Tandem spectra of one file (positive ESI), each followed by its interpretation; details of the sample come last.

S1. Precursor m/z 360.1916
strong (>30%): 263.1386 [C14H19N2O3+ loss of C5H7NO] 360.1917 [C19H26N3O4+ (precursor)]
medium (5-30%): 98.0599 [C5H8NO+] 104.0527 126.0548 [C6H8NO2+] 195.1125 [C10H15N2O2+ loss of C9H11NO2] 229.1545 [C11H21N2O3+ loss of C8H5NO]
weak (<5%): 120.0807 166.0862 [C9H12NO2+ loss of C10H14N2O2] 167.1178
Interpretation: [M+H]+ of C19H25N3O4; a weak lead is Pro-Pro-Phe, O=C(O)C(Cc1ccccc1)NC(=O)C1CCCN1C(=O)C1CCCN1 or something close to it. Likely class: Polypeptides. It comes off at 2.0 min.
Chance of each structure for C19H25N3O4 [M+H]+: Pro-Pro-Phe, O=C(O)C(Cc1ccccc1)NC(=O)C1CCCN1C(=O)C1CCCN1 0.54 | Pro-Phe-Pro, O=C(NC(Cc1ccccc1)C(=O)N1CCCC1C(=O)O)C1CCCN1 0.09 | not listed 0.37

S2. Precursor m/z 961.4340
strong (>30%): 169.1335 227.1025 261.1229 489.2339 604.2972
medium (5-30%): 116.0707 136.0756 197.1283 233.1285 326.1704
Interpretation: By mass alone: 169.1335 C9H17N2O+, 136.0756 C8H10NO+, 116.0707 C5H10NO2+. Commonly read as 136.0756 (tyrosine immonium), though other structures fit. No confident formula. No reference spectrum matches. It comes off at 2.0 min.

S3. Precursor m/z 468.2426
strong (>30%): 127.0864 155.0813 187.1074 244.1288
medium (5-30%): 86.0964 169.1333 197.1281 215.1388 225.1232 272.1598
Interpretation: By mass alone: 155.0813 C7H11N2O2+, 127.0864 C6H11N2O+, 86.0964 C5H12N+. No confident formula. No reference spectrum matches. It comes off at 2.1 min.

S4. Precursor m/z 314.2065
strong (>30%): 155.1176 [C8H15N2O+ loss of C7H13NO3] 197.1281 [C10H17N2O2+ loss of C5H11NO2] 201.1229 [C9H17N2O3+ loss of C6H11NO]
medium (5-30%): 86.0964 [C5H12N+] 98.0963 [C6H12N+] 112.1119 [C7H14N+] 141.1384 [C8H17N2+ loss of C7H11NO4] 169.1333 [C9H17N2O+ loss of C6H11NO3] 314.2067 [C15H28N3O4+ (precursor)]
weak (<5%): 183.1125
Interpretation: C15H28N3O4+; most likely C15H27N3O4 as [M+H]+. No structure assigned. Likely class: Carboxylic acids and derivatives. It comes off at 2.1 min.

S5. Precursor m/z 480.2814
strong (>30%): 155.0813 [C7H11N2O2+] 183.1489 [C10H19N2O+] 337.2227 [C17H29N4O3+ loss of C6H9NO3] 365.2179 [C18H29N4O4+ loss of C5H9NO2]
medium (5-30%): 116.0705 [C5H10NO2+] 127.0864 [C6H11N2O+] 211.1438 [C11H19N2O2+] 240.1703 [C12H22N3O2+] 252.1338 [C12H18N3O3+] 480.2814 [C23H38N5O6+ (precursor)]
Interpretation: [M+H]+ of C23H37N5O6; a weak lead is CCC(C)C(NC(=O)C1CCCN1C(=O)CNC(=O)C1CCCN1)C(=O)N1CCCC1C(=O)O or something close to it. Likely class: Polypeptides. It comes off at 2.1 min.
Chance of each structure for C23H37N5O6 [M+H]+: CCC(C)C(NC(=O)C1CCCN1C(=O)CNC(=O)C1CCCN1)C(=O)N1CCCC1C(=O)O 0.57 | CC(C)CC(NC(=O)C1CCCN1C(=O)CNC(=O)C1CCCN1)C(=O)N1CCCC1C(=O)O (in silico) 0.03 | not listed 0.40

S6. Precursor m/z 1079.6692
strong (>30%): 86.0964 [C5H12N+] 183.1489 [C10H19N2O+] 211.1438 [C11H19N2O2+] 427.2545 540.3383
medium (5-30%): 98.0599 [C5H8NO+] 126.0548 [C6H8NO2+] 308.1961 [C16H26N3O3+] 330.2017 421.2804
Interpretation: C52H91N10O14+; most likely C26H45N5O7 as [2M+H]+. No structure assigned. Likely class: Polypeptides. Another ion of the same compound would help confirm this. It comes off at 2.2 min.

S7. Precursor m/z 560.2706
strong (>30%): 120.0807 [C8H10N+] 141.1021 [C7H13N2O+] 169.0971 [C8H13N2O2+] 245.1126 [C10H17N2O5+]
medium (5-30%): 217.1338 [C13H17N2O+] 316.1654 [C17H22N3O3+] 392.1817 [C19H26N3O6+ loss of C8H12N2O2] 560.2697 [C27H38N5O8+ (precursor)]
weak (<5%): 86.0964 148.0603 [C5H10NO4+]
Interpretation: Likely CC(N)C(=O)N1CCCC1C(=O)NC(Cc1ccccc1)C(=O)N1CCCC1C(=O)NC(CCC(=O)O)C(=O)O or a close isomer (C27H37N5O8, [M+H]+). Likely class: Polypeptides. It comes off at 2.2 min.
Chance of each structure for C27H37N5O8 [M+H]+: CC(N)C(=O)N1CCCC1C(=O)NC(Cc1ccccc1)C(=O)N1CCCC1C(=O)NC(CCC(=O)O)C(=O)O 0.77 | not listed 0.23

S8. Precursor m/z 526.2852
strong (>30%): 169.1334 [C9H17N2O+] 197.1282 [C10H17N2O2+]
medium (5-30%): 266.1130 [C12H16N3O4+] 292.1286 [C14H18N3O4+] 310.1389 [C14H20N3O5+] 314.2067 [C15H28N3O4+] 381.2130 [C18H29N4O5+ loss of C6H11NO3] 409.2079 [C19H29N4O6+ loss of C5H11NO2]
weak (<5%): 183.1490 217.1545 [C10H21N2O3+]
Interpretation: C24H40N5O8+; most likely C24H39N5O8 as [M+H]+. No structure assigned. It comes off at 2.2 min.
Chance of each structure for C24H39N5O8 [M+H]+: CC(C)C(NC(=O)C(NC(=O)C1CCCN1C(=O)C(NC(=O)C1CCC(=O)N1)C(C)O)C(C)C)C(=O)O (in silico) 0.15 | not listed 0.85

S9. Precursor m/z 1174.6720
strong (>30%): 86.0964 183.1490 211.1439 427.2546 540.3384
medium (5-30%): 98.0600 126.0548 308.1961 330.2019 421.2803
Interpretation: By mass alone: 126.0548 C6H8NO2+, 98.0600 C5H8NO+, 86.0964 C5H12N+. Commonly read as 86.0964 (leucine or isoleucine immonium), though other structures fit. No confident formula. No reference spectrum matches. It comes off at 2.2 min.

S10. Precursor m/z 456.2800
strong (>30%): 86.0965 [C5H12N+] 183.1490 [C10H19N2O+] 266.1495 [C13H20N3O3+ loss of C8H18N2O3] 308.1598 [C15H22N3O4+ loss of C6H16N2O2] 325.1866 [C15H25N4O4+ loss of C6H13NO2]
medium (5-30%): 125.0708 [C6H9N2O+] 195.0762 [C9H11N2O3+] 211.1439 [C11H19N2O2+] 212.1029 [C9H14N3O3+] 220.1444 [C12H18N3O+]
Interpretation: C21H38N5O6+; most likely C21H37N5O6 as [M+H]+. No structure assigned. A better scan would help confirm this. It comes off at 2.2 min.
Chance of each structure for C21H37N5O6 [M+H]+: CC(C)CC(NC(=O)C(CCC(N)=O)NC(=O)C1CCCN1C(=O)C(N)C(C)C)C(=O)O (in silico) 0.12 | CCC(C)C(NC(=O)C(CCC(N)=O)NC(=O)C1CCCN1C(=O)C(N)C(C)C)C(=O)O (in silico) 0.04 | not listed 0.84

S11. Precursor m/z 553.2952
strong (>30%): 230.1134 [C9H16N3O4+]
medium (5-30%): 86.0964 [C5H12N+] 133.0606 [C4H9N2O3+] 213.0867 [C9H13N2O4+]
weak (<5%): 183.1490 211.1439 212.1028 229.1544 343.1975 440.2500
Interpretation: Best ion formula, uncertain: C25H41N6O8+. A better scan would help confirm this. It comes off at 2.2 min.

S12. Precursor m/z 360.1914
strong (>30%): 116.0705 [C5H10NO2+] 217.1334 [C13H17N2O+ loss of C6H9NO3] 245.1281 [C14H17N2O2+ loss of C5H9NO2]
medium (5-30%): 120.0806 [C8H10N+] 263.1385 [C14H19N2O3+ loss of C5H7NO]
weak (<5%): 360.1925 [C19H26N3O4+ (precursor)]
Interpretation: Likely Pro-Phe-Pro, O=C(NC(Cc1ccccc1)C(=O)N1CCCC1C(=O)O)C1CCCN1 or a close isomer (C19H25N3O4, [M+H]+). Likely class: Polypeptides. It comes off at 2.2 min.
Chance of each structure for C19H25N3O4 [M+H]+: Pro-Phe-Pro, O=C(NC(Cc1ccccc1)C(=O)N1CCCC1C(=O)O)C1CCCN1 0.74 | Phe-Pro-Pro, NC(Cc1ccccc1)C(=O)N1CCCC1C(=O)N1CCCC1C(=O)O 0.08 | not listed 0.18

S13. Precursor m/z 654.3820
strong (>30%): 427.2547 [C20H35N4O6+]
medium (5-30%): 86.0964 [C5H12N+] 98.0599 [C5H8NO+] 126.0548 [C6H8NO2+] 183.1489 [C10H19N2O+] 195.1125 [C10H15N2O2+] 200.1390 [C9H18N3O2+] 211.1439 [C11H19N2O2+] 308.1959 [C16H26N3O3+] 330.2017
Interpretation: [M+H]+ of C30H51N7O9; a weak lead is CCC(C)C(NC(=O)C(N)CC(N)=O)C(=O)N1CCCC1C(=O)N1CCCC1C(=O)NC(CC(C)C)C(=O)NC(C(=O)O)C(C)O or something close to it. Likely class: Polypeptides. It comes off at 2.2 min.
Chance of each structure for C30H51N7O9 [M+H]+: CCC(C)C(NC(=O)C(N)CC(N)=O)C(=O)N1CCCC1C(=O)N1CCCC1C(=O)NC(CC(C)C)C(=O)NC(C(=O)O)C(C)O 0.51 | CC(C)CC(NC(=O)C1CCCN1C(=O)C1CCCN1C(=O)C(CC(C)C)NC(=O)C(N)CC(N)=O)C(=O)NC(C(=O)O)C(C)O 0.06 | CCC(C)C(NC(=O)C1CCCN1C(=O)C1CCCN1C(=O)C(NC(=O)C(N)CC(N)=O)C(C)CC)C(=O)NC(C(=O)O)C(C)O (in silico) 0.03 | not listed 0.40

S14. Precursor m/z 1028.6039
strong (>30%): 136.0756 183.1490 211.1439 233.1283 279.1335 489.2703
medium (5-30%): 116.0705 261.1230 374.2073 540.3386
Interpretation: By mass alone: 136.0756 C8H10NO+, 116.0705 C5H10NO2+. Commonly read as 136.0756 (tyrosine immonium), though other structures fit. No confident formula. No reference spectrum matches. It comes off at 2.3 min.

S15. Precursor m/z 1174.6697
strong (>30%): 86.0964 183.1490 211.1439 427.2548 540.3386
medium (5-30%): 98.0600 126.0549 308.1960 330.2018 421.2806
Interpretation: By mass alone: 126.0549 C6H8NO2+, 98.0600 C5H8NO+, 86.0964 C5H12N+. Commonly read as 86.0964 (leucine or isoleucine immonium), though other structures fit. No confident formula. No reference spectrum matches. It comes off at 2.3 min.

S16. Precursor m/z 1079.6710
strong (>30%): 86.0964 [C5H12N+] 183.1489 [C10H19N2O+] 211.1438 [C11H19N2O2+] 427.2546 540.3384
medium (5-30%): 98.0599 [C5H8NO+] 126.0548 [C6H8NO2+] 308.1960 [C16H26N3O3+] 330.2018 421.2805
Interpretation: Best ion formula, uncertain: C52H91N10O14+. Another ion of the same compound would help confirm this. It comes off at 2.3 min.

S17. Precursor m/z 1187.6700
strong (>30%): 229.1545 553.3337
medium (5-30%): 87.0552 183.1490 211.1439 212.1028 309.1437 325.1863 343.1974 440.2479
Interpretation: By mass alone: 87.0552 C3H7N2O+. No confident formula. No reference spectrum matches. It comes off at 2.3 min.

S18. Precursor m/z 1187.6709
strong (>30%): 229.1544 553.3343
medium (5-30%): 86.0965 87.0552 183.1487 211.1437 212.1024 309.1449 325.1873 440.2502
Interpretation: By mass alone: 87.0552 C3H7N2O+, 86.0965 C5H12N+. No confident formula. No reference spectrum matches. It comes off at 2.3 min.

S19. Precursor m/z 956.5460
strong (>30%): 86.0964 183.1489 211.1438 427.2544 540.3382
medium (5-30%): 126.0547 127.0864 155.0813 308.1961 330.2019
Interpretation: By mass alone: 155.0813 C7H11N2O2+, 127.0864 C6H11N2O+, 86.0964 C5H12N+. Commonly read as 86.0964 (leucine or isoleucine immonium), though other structures fit. No confident formula. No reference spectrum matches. It comes off at 2.3 min.

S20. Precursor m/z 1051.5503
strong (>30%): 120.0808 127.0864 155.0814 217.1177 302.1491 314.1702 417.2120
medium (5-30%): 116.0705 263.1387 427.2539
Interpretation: By mass alone: 155.0814 C7H11N2O2+, 127.0864 C6H11N2O+, 120.0808 C8H10N+, 116.0705 C5H10NO2+. Commonly read as 120.0808 (phenylalanine immonium), though other structures fit. No confident formula. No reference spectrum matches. It comes off at 2.3 min.

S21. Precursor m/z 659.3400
strong (>30%): 245.1121 [C10H17N2O5+]
medium (5-30%): 120.0806 [C8H10N+] 217.1334 [C13H17N2O+] 268.1651 [C13H22N3O3+] 489.2336 [C24H33N4O7+ loss of C8H14N2O2]
weak (<5%): 143.1176 169.0969 171.1127 [C8H15N2O2+] 387.2388 415.2332
Interpretation: Likely CC(NC(=O)C(N)C(C)C)C(=O)N1CCCC1C(=O)NC(Cc1ccccc1)C(=O)N1CCCC1C(=O)NC(CCC(=O)O)C(=O)O or a close isomer (C32H46N6O9, [M+H]+). Likely class: Carboxylic acids and derivatives. It comes off at 2.3 min.
Chance of each structure for C32H46N6O9 [M+H]+: CC(NC(=O)C(N)C(C)C)C(=O)N1CCCC1C(=O)NC(Cc1ccccc1)C(=O)N1CCCC1C(=O)NC(CCC(=O)O)C(=O)O 0.79 | not listed 0.21

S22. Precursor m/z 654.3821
strong (>30%): 427.2546 [C20H35N4O6+]
medium (5-30%): 86.0964 [C5H12N+] 98.0599 [C5H8NO+] 126.0548 [C6H8NO2+] 183.1489 [C10H19N2O+] 195.1124 [C10H15N2O2+] 200.1390 [C9H18N3O2+] 211.1438 [C11H19N2O2+] 308.1959 [C16H26N3O3+] 330.2018
Interpretation: [M+H]+ of C30H51N7O9; a weak lead is CCC(C)C(NC(=O)C(N)CC(N)=O)C(=O)N1CCCC1C(=O)N1CCCC1C(=O)NC(CC(C)C)C(=O)NC(C(=O)O)C(C)O or something close to it. Likely class: Polypeptides. It comes off at 2.3 min.
Chance of each structure for C30H51N7O9 [M+H]+: CCC(C)C(NC(=O)C(N)CC(N)=O)C(=O)N1CCCC1C(=O)N1CCCC1C(=O)NC(CC(C)C)C(=O)NC(C(=O)O)C(C)O 0.51 | CC(C)CC(NC(=O)C1CCCN1C(=O)C1CCCN1C(=O)C(CC(C)C)NC(=O)C(N)CC(N)=O)C(=O)NC(C(=O)O)C(C)O 0.06 | CCC(C)C(NC(=O)C1CCCN1C(=O)C1CCCN1C(=O)C(NC(=O)C(N)CC(N)=O)C(C)CC)C(=O)NC(C(=O)O)C(C)O (in silico) 0.03 | not listed 0.40

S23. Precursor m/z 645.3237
strong (>30%): 120.0806 [C8H10N+] 169.1334 [C9H17N2O+] 197.1281 [C10H17N2O2+] 217.1334 [C13H17N2O+] 223.1076 [C11H15N2O3+] 320.1599 [C16H22N3O4+] 326.1704 [C15H24N3O5+] 645.3234 [C31H45N6O9+ (precursor)]
medium (5-30%): 181.0970 [C9H13N2O2+] 245.1281 [C14H17N2O2+]
Interpretation: C31H45N6O9+; most likely C31H44N6O9 as [M+H]+. No structure assigned. It comes off at 2.4 min.
Chance of each structure for C31H44N6O9 [M+H]+: CC(C)CC1NC(=O)C(Cc2ccccc2)NC(=O)C2CCCN2C(=O)C(C)NC(=O)C(C(C)O)NC(=O)C(CC(=O)O)NC1=O 0.14 | CC(C)C(NC(=O)C1CCCN1)C(=O)NCC(=O)N1CCCC1C(=O)NC(Cc1ccccc1)C(=O)NC(CCC(=O)O)C(=O)O 0.11 | CCC(C)C(NC(=O)C(N)CC(=O)O)C(=O)N1CCCC1C(=O)N1CCCC1C(=O)NCC(=O)NC(Cc1ccccc1)C(=O)O 0.03 | not listed 0.72

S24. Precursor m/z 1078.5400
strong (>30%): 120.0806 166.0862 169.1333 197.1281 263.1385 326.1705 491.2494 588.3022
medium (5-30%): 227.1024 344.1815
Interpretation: By mass alone: 169.1333 C9H17N2O+, 120.0806 C8H10N+. Commonly read as 120.0806 (phenylalanine immonium), though other structures fit. No confident formula. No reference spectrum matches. It comes off at 2.4 min.

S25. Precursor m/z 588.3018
strong (>30%): 166.0861 [C9H12NO2+] 169.1333 [C9H17N2O+] 197.1281 [C10H17N2O2+] 263.1385 [C14H19N2O3+] 326.1704 [C15H24N3O5+]
medium (5-30%): 120.0806 [C8H10N+] 181.0969 [C9H13N2O2+] 209.0918 [C10H13N2O3+] 374.1700 [C19H24N3O5+] 588.3015 [C29H42N5O8+ (precursor)]
Interpretation: Likely CC(C)C(NC(=O)C1CCCN1)C(=O)NC(CCC(=O)O)C(=O)N1CCCC1C(=O)NC(Cc1ccccc1)C(=O)O or a close isomer (C29H41N5O8, [M+H]+). Likely class: Polypeptides. It comes off at 2.4 min.
Chance of each structure for C29H41N5O8 [M+H]+: CC(C)C(NC(=O)C1CCCN1)C(=O)NC(CCC(=O)O)C(=O)N1CCCC1C(=O)NC(Cc1ccccc1)C(=O)O 0.79 | not listed 0.21

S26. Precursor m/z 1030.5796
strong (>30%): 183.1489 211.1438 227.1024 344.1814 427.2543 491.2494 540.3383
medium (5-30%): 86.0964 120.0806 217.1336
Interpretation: By mass alone: 120.0806 C8H10N+, 86.0964 C5H12N+. Commonly read as 120.0806 (phenylalanine immonium), 86.0964 (leucine or isoleucine immonium), though other structures fit. No confident formula. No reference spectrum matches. It comes off at 2.4 min.

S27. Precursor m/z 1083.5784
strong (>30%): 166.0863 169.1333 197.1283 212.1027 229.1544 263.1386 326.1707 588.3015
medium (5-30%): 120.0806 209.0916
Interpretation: By mass alone: 169.1333 C9H17N2O+, 120.0806 C8H10N+. Commonly read as 120.0806 (phenylalanine immonium), though other structures fit. No confident formula. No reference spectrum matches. It comes off at 2.4 min.

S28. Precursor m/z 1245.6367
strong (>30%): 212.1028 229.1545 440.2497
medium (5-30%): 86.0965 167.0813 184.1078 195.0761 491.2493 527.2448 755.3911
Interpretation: By mass alone: 167.0813 C8H11N2O2+, 86.0965 C5H12N+. Commonly read as 86.0965 (leucine or isoleucine immonium), though other structures fit. No confident formula. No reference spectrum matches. It comes off at 2.4 min.

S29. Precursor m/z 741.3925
strong (>30%): 155.0813 [C7H11N2O2+] 183.1490 [C10H19N2O+] 230.1134 337.2229 484.2912 512.2864 741.3921 [C36H53N8O9+ (precursor)]
medium (5-30%): 120.0806 [C8H10N+] 217.1334 [C13H17N2O+] 365.2177
Interpretation: C36H53N8O9+; most likely C36H52N8O9 as [M+H]+. No structure assigned. It comes off at 2.4 min.
Chance of each structure for C36H52N8O9 [M+H]+: CCC(C)C(NC(=O)C1CCCN1C(=O)CNC(=O)C1CCCN1C(=O)C(N)Cc1ccccc1)C(=O)N1CCCC1C(=O)NC(CC(N)=O)C(=O)O 0.47 | not listed 0.53

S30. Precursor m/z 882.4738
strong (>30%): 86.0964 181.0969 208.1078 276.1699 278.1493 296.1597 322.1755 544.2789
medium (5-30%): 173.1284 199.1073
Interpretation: By mass alone: 173.1284 C8H17N2O2+, 86.0964 C5H12N+. Commonly read as 86.0964 (leucine or isoleucine immonium), though other structures fit. No confident formula. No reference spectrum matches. It comes off at 2.4 min.

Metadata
Species: Pseudomonas
MS platform: Q Exactive
Dataset: Fractions Pseudomonas
Repository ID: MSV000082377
